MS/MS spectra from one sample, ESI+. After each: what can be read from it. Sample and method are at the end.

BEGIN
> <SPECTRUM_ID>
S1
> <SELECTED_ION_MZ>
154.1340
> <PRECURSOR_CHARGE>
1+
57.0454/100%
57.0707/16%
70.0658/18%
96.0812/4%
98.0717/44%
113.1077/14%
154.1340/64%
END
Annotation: C8H16N3+; most likely C8H15N3 as [M+H]+. No structure assigned. Confidence 0.89. Retention time: 0.5 min.
Peak assignments: 154.1340: C8H16N3+ precursor; 113.1077: C6H13N2+ (loss of C2H3N); 98.0717: C4H8N3+ (loss of C4H8); 96.0812: C6H10N+ (loss of C2H6N2); 70.0658: C4H8N+ (loss of C4H8N2); 57.0707: C4H9+ (loss of C4H7N3); 57.0454: C2H5N2+ (loss of C6H11N)

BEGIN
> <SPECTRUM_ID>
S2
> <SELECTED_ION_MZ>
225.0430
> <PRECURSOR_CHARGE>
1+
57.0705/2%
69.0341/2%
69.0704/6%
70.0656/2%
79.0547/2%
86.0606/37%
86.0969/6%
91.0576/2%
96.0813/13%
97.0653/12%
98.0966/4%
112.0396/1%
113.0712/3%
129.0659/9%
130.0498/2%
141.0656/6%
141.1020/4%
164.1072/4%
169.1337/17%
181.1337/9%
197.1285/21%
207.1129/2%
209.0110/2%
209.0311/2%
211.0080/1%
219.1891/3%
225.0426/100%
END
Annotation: Fragments with one fitting formula: 113.0712 C5H9N2O+, 97.0653 C6H9O+, 86.0606 C4H8NO+, 70.0656 C4H8N+, 69.0704 C5H9+. No formula scored well. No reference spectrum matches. Retention time: 0.3 min.

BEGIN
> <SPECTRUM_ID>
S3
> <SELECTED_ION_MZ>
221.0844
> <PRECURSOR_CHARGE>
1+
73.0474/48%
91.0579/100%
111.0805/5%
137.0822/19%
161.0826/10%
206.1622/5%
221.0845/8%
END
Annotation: Likely metal adduct ion. Confidence 0.97. Retention time: 0.3 min.

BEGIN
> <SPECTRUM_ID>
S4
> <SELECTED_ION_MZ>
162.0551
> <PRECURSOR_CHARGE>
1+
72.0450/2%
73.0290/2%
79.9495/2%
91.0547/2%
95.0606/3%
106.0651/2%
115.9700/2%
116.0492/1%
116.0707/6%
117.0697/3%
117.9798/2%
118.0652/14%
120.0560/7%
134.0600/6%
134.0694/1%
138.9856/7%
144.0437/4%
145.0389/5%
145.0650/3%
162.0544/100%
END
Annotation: C9H8NO2+; most likely C9H7NO2 as [M+H]+. No structure assigned. Retention time: 0.7 min.

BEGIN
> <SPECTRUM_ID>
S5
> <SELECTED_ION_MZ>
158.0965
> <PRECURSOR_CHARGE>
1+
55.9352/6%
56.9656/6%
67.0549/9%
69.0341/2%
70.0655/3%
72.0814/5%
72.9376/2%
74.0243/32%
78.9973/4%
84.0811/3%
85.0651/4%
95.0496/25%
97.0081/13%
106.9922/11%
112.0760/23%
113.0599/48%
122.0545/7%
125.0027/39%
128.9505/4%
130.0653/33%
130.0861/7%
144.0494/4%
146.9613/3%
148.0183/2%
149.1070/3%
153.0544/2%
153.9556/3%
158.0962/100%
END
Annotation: Best ion formula, uncertain: C11H12N+. Possibly formed in the source. Some main peaks are unassigned, so the spectrum may be mixed. Retention time: 0.7 min.

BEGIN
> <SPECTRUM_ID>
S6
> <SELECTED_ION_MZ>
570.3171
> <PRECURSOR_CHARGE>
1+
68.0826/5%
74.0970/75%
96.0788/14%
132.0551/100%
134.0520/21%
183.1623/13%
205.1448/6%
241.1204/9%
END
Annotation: Fragments with one fitting formula: 74.0970 C4H12N+. Ranked ion formulas (unconfirmed): C27H50NNaO8P+ (score 0.36, explains 76%). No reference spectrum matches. Retention time: 0.6 min.

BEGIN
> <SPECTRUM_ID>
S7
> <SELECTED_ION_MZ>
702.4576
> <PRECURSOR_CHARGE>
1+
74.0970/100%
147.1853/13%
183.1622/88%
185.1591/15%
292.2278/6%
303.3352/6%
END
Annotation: Fragments with one fitting formula: 74.0970 C4H12N+. Ranked ion formulas (unconfirmed): C40H64NO9+ (score 0.47, explains 54%). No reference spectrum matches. Retention time: 0.6 min.

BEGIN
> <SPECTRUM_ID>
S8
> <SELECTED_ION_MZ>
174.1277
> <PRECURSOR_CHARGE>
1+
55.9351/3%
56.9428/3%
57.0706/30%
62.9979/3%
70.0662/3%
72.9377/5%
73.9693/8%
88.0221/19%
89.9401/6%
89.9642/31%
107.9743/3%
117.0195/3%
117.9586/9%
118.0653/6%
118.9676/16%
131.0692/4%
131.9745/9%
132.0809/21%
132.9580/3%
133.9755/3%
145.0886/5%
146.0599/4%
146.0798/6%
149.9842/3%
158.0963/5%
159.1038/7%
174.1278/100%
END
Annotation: Composition C12H16N+; not identified further. Retention time: 0.5 min.

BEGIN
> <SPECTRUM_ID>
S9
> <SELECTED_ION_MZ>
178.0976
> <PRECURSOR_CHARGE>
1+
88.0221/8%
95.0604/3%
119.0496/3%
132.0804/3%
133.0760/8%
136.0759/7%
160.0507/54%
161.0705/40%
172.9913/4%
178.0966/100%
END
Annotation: Best ion formula, uncertain: C9H12N3O+. Retention time: 0.5 min.

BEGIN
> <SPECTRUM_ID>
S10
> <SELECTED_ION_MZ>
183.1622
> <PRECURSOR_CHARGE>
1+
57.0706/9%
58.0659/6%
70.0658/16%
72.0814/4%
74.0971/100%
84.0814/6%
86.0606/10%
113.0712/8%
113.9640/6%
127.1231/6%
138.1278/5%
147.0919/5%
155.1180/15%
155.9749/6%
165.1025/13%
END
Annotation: Fragments with one fitting formula: 127.1231 C7H15N2+, 84.0814 C5H10N+. No formula scored well. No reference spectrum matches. Retention time: 0.7 min.

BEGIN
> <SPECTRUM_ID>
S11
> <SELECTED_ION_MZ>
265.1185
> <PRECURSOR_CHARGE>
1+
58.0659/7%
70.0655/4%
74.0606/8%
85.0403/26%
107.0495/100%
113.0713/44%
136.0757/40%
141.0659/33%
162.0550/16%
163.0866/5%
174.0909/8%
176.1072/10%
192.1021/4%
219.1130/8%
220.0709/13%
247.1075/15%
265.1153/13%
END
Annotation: [M+H]+ of C13H16N2O4; a weak lead is CC(O)C1NC(=O)C(Cc2ccc(O)cc2)NC1=O or something close to it. Class: Carboxylic acids and derivatives. Confidence 0.60. Retention time: 0.6 min.
Peak assignments: 247.1075: C13H15N2O3+ (loss of H2O); 219.1130: C12H15N2O2+ (loss of CH2O2); 192.1021: C11H14NO2+ (loss of C2H3NO2); 176.1072: C11H14NO+ (loss of C2H3NO3); 174.0909: C11H12NO+ (loss of C2H5NO3); 163.0866: C9H11N2O+ (loss of C4H6O3); 162.0550: C9H8NO2+ (loss of C4H9NO2); 141.0659: C6H9N2O2+ (loss of C7H8O2); 136.0757: C8H10NO+ (loss of C5H7NO3); 113.0713: C5H9N2O+ (loss of C8H8O3); 107.0495: C7H7O+ (loss of C6H10N2O3); 85.0403: C3H5N2O+ (loss of C10H12O3); 74.0606: C3H8NO+ (loss of C10H9NO3); 70.0655: C4H8N+ (loss of C9H9NO4); 58.0659: C3H8N+
Candidates for C13H16N2O4 [M+H]+, with the chance of each: 0.60 CC(O)C1NC(=O)C(Cc2ccc(O)cc2)NC1=O; 0.04 O=C1NC(Cc2ccc(O)cc2)C(=O)NC1CCO (in silico); 0.36 other

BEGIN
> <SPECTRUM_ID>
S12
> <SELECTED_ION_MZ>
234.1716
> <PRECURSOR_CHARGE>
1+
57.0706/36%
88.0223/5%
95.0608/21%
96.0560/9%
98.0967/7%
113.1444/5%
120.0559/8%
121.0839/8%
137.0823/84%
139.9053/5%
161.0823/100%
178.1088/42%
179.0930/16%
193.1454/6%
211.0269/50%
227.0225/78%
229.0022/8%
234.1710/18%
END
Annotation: C12H20N5+; most likely C12H19N5 as [M+H]+. No structure assigned. Confidence 0.75. Retention time: 0.4 min.
Peak assignments: 234.1710: C12H20N5+ precursor; 193.1454: C10H17N4+ (loss of C2H3N); 178.1088: C8H12N5+ (loss of C4H8); 161.0823: C8H9N4+ (loss of C4H11N); 137.0823: C6H9N4+ (loss of C6H11N); 120.0559: C6H6N3+ (loss of C6H14N2); 98.0967: C6H12N+ (loss of C6H8N4); 96.0560: C4H6N3+ (loss of C8H14N2); 95.0608: C5H7N2+ (loss of C7H13N3); 57.0706: C4H9+ (loss of C8H11N5)

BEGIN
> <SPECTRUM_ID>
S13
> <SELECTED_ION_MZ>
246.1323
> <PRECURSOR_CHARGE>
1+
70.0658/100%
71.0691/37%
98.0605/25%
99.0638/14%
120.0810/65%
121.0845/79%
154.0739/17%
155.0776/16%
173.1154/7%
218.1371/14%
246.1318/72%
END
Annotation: Composition C14H17N2O2+; not identified further. The selected precursor is its M+1 isotope peak. Confidence 0.91. Retention time: 0.6 min.

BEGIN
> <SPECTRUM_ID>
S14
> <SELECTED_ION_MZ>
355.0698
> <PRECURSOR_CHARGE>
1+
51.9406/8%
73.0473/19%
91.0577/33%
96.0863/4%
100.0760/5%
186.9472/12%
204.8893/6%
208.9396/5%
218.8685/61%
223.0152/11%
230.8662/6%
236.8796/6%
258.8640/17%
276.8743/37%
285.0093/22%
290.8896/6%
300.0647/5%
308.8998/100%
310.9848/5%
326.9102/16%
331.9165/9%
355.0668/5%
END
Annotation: Likely inorganic or metal-containing ion. Confidence 0.80. Retention time: 0.5 min.

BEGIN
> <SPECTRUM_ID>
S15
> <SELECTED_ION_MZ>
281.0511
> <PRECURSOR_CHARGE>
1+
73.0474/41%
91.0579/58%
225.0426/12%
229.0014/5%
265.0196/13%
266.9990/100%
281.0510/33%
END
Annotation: Likely siloxane background ion. Confidence 0.95. Retention time: 0.4 min.

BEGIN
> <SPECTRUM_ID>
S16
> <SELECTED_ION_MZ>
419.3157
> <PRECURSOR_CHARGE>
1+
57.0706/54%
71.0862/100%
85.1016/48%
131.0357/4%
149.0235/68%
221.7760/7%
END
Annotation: C26H43O4+; most likely C26H42O4 as [M+H]+. No structure assigned. Class: Benzene and substituted derivatives. Confidence 0.97. Retention time: 0.4 min.
Peak assignments: 149.0235: C8H5O3+; 85.1016: C6H13+; 71.0862: C5H11+; 57.0706: C4H9+
Candidates for C26H42O4 [M+H]+, with the chance of each: 0.30 Diisononyl phthalate, CC(C)CCCCCCOC(=O)c1ccccc1C(=O)OCCCCCCC(C)C; 0.05 Bis(3,5,5-trimethylhexyl) phthalate, CC(CCOC(=O)c1ccccc1C(=O)OCCC(C)CC(C)(C)C)CC(C)(C)C; 0.03 bis(2,4-dimethylheptyl) benzene-1,2-dicarboxylate, CCCC(C)CC(C)COC(=O)c1ccccc1C(=O)OCC(C)CC(C)CCC; 0.62 other

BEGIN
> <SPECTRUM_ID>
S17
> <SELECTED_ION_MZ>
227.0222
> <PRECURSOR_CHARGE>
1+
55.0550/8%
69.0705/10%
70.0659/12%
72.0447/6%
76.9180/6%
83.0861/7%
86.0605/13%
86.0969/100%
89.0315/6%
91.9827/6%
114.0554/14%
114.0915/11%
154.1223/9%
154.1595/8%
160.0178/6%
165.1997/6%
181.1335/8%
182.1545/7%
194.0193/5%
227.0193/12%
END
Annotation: Fragments with one fitting formula: 72.0447 C3H6NO+, 69.0705 C5H9+. No formula scored well. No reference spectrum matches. Retention time: 0.2 min.

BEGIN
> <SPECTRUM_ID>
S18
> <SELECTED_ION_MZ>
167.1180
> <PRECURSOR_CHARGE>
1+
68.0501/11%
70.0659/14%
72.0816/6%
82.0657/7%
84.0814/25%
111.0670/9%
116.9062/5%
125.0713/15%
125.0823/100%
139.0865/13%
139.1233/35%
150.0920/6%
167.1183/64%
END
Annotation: Composition C9H15N2O+; not identified further. Confidence 0.99. Retention time: 0.4 min.
Peak assignments: 167.1183: C9H15N2O+ precursor; 150.0920: C9H12NO+ (loss of NH3); 139.1233: C8H15N2+ (loss of CO); 139.0865: C7H11N2O+ (loss of C2H4); 125.0713: C6H9N2O+ (loss of C3H6); 84.0814: C5H10N+ (loss of C4H5NO); 82.0657: C5H8N+ (loss of C4H7NO); 72.0816: C4H10N+ (loss of C5H5NO); 70.0659: C4H8N+ (loss of C5H7NO); 68.0501: C4H6N+ (loss of C5H9NO)

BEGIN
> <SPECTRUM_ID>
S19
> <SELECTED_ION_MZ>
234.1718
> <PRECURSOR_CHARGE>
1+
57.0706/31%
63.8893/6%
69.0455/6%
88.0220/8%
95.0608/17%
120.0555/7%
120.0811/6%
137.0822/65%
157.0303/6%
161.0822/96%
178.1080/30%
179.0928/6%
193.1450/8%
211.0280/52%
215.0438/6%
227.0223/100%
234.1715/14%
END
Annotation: C12H20N5+; most likely C12H19N5 as [M+H]+. No structure assigned. Confidence 0.74. Retention time: 0.1 min.
Peak assignments: 234.1715: C12H20N5+ precursor; 193.1450: C10H17N4+ (loss of C2H3N); 161.0822: C8H9N4+ (loss of C4H11N); 137.0822: C6H9N4+ (loss of C6H11N); 120.0811: C8H10N+ (loss of C4H10N4); 120.0555: C6H6N3+ (loss of C6H14N2); 95.0608: C5H7N2+ (loss of C7H13N3); 69.0455: C3H5N2+ (loss of C9H15N3); 57.0706: C4H9+ (loss of C8H11N5)

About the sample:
Organism or sample type: Bacillus subtilis
Treatment: asulam
Title: ChemProp2-Xenobiotic Metabolism
Keywords: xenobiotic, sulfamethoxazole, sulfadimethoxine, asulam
